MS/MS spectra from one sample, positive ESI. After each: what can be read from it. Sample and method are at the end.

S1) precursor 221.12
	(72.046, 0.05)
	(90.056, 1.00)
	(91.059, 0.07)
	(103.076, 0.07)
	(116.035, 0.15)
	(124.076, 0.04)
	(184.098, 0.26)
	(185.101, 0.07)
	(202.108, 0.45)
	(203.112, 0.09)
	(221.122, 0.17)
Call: Low-mass fragments fit 103.076 C5H11O2+. Formula: undetermined. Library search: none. RT 7.5 min.

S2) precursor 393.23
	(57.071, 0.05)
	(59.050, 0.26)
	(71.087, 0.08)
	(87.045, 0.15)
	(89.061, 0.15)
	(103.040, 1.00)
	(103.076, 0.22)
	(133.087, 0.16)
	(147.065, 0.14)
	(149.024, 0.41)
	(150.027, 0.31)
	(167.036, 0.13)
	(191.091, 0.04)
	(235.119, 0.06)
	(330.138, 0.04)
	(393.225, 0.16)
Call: Low-mass fragments fit 133.087 C6H13O3+, 103.076 C5H11O2+, 103.040 C4H7O3+, 89.061 C4H9O2+, 87.045 C4H7O2+, 71.087 C5H11+. Often a marker: 133.087 (polyethylene glycol unit); isomers are possible. Formula: undetermined. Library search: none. RT 7.5 min.

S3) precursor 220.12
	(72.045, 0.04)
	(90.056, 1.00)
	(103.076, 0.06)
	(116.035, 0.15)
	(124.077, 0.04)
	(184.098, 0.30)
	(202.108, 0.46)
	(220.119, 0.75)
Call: Low-mass fragments fit 116.035 C4H6NO3+, 103.076 C5H11O2+, 90.056 C3H8NO2+. Formula: undetermined. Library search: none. RT 7.6 min.

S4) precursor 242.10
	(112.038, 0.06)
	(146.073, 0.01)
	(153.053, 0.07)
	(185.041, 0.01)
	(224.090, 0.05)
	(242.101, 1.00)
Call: Formula: undetermined. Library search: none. RT 7.6 min.

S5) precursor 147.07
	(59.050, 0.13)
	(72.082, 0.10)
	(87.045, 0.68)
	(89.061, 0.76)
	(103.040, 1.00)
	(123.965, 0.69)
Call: Formula: undetermined. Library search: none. RT 7.7 min.

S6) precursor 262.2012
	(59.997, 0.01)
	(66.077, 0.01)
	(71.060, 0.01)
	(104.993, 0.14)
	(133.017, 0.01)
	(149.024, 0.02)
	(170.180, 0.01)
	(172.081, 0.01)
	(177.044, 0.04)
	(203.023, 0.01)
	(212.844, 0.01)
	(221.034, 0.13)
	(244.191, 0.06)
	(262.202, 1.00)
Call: Low-mass fragments fit 71.060 C3H7N2+. Formula: undetermined. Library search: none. RT 7.7 min.

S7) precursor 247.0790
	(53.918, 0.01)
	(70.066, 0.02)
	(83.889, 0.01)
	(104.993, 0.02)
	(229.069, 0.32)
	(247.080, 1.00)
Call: Formula: undetermined. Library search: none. RT 7.8 min.

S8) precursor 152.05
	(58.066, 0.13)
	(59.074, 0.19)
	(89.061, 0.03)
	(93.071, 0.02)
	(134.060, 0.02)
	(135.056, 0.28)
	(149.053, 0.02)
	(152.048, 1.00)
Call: Low-mass fragments fit 89.061 C4H9O2+. Formula: undetermined. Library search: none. RT 8.0 min.

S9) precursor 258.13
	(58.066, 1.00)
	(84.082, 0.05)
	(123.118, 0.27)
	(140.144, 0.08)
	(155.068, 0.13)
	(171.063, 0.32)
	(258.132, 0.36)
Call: Formula: undetermined. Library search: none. RT 8.0 min.

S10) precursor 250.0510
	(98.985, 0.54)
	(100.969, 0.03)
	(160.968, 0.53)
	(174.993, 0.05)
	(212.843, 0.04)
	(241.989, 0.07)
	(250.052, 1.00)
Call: Likely inorganic or metal-containing ion. (p = 0.80). RT 8.2 min.

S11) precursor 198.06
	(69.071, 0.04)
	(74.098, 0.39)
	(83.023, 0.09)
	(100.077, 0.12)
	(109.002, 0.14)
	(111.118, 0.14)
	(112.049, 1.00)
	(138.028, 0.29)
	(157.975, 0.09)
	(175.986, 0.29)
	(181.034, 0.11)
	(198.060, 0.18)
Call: Low-mass fragments fit 100.077 C5H10NO+. Formula: undetermined. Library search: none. RT 8.2 min.

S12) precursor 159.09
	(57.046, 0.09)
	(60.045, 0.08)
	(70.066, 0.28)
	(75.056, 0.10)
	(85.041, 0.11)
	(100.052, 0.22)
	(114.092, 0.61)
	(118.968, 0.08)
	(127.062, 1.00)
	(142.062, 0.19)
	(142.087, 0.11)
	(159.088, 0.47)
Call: Low-mass fragments fit 142.087 C7H12NO2+, 142.062 C5H8N3O2+, 114.092 C6H12NO+, 85.041 C3H5N2O+, 75.056 C2H7N2O+, 70.066 C4H8N+, 60.045 C2H6NO+. Often a marker: 70.066 (proline immonium); isomers are possible. Formula: undetermined. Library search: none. RT 8.3 min.

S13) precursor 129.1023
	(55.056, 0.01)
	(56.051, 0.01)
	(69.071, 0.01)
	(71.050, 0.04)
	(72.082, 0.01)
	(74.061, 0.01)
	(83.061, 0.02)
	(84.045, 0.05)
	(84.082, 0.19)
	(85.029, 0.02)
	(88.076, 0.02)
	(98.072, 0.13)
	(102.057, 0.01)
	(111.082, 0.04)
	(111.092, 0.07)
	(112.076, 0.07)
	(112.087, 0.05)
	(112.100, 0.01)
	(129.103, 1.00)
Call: Low-mass fragments fit 112.076 C6H10NO+, 111.092 C6H11N2+, 88.076 C4H10NO+, 84.082 C5H10N+, 84.045 C4H6NO+, 83.061 C4H7N2+, 74.061 C3H8NO+, 72.082 C4H10N+, 71.050 C4H7O+. Often a marker: 84.082 (lysine or pipecolate immonium), 84.045 (glutamate or glutamine fragment); isomers are possible. Formula: undetermined. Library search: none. RT 8.3 min.

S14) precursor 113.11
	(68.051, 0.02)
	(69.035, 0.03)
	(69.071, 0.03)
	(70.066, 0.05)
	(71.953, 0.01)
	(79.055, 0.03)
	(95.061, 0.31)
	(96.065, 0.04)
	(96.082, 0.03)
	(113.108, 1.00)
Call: Low-mass fragments fit 96.082 C6H10N+, 70.066 C4H8N+, 68.051 C4H6N+. Formula: undetermined. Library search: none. RT 8.4 min.

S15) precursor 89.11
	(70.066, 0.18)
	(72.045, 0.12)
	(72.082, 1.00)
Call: Low-mass fragments fit 72.082 C4H10N+. Formula: undetermined. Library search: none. RT 8.4 min.

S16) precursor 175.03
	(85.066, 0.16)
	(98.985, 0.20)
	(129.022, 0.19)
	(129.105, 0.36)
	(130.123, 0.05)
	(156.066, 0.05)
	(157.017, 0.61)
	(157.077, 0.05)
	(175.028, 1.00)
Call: Formula: undetermined. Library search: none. RT 8.5 min.

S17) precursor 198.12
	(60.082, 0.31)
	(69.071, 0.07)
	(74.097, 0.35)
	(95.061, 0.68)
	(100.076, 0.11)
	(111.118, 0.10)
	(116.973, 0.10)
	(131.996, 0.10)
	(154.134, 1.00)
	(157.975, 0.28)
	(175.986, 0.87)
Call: Formula: undetermined. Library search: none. RT 8.8 min.

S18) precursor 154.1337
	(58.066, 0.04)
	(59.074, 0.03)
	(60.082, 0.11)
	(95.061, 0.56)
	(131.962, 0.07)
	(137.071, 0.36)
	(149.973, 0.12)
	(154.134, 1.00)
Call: Low-mass fragments fit 95.061 C5H7N2+, 60.082 C3H10N+, 58.066 C3H8N+. Formula: undetermined. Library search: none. RT 8.9 min.

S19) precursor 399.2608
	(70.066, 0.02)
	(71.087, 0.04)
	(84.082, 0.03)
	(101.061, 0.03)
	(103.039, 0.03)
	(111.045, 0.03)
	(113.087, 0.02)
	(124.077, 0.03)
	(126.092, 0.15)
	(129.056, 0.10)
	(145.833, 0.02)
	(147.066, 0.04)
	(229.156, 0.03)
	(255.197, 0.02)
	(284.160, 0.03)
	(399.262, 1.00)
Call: Low-mass fragments fit 129.056 C6H9O3+, 126.092 C7H12NO+, 124.077 C7H10NO+, 111.045 C6H7O2+, 103.039 C4H7O3+, 101.061 C5H9O2+, 84.082 C5H10N+, 71.087 C5H11+. Often a marker: 84.082 (lysine or pipecolate immonium); isomers are possible. Formula: undetermined. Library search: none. RT 8.9 min.

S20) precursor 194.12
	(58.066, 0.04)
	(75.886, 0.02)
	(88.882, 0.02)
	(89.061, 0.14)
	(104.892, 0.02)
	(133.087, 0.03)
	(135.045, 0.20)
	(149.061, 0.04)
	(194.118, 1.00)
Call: Low-mass fragments fit 89.061 C4H9O2+. Often a marker: 89.061 (polyethylene glycol unit); isomers are possible. Formula: undetermined. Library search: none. RT 9.1 min.

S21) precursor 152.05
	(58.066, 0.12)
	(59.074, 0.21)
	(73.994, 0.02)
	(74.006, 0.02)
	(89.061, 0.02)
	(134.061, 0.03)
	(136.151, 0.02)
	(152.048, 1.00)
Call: Low-mass fragments fit 89.061 C4H9O2+, 58.066 C3H8N+. Formula: undetermined. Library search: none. RT 9.2 min.

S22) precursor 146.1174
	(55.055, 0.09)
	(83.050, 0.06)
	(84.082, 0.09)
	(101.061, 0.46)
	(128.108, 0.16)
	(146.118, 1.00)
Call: Low-mass fragments fit 128.108 C7H14NO+, 101.061 C5H9O2+, 84.082 C5H10N+. Often a marker: 84.082 (lysine or pipecolate immonium); isomers are possible. Formula: undetermined. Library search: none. RT 9.3 min.

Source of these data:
Source: Cellulomonas_sp
Acquired on: Q Exactive
Preparation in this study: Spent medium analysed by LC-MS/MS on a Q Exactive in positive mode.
This injection: treatment: bacterial isolate incubation in plant exudates; method: Q Exactive, positive mode, LC-MS/MS; material: spent medium; strain: URHD0024
Data set: Avena isolates exudates uptake
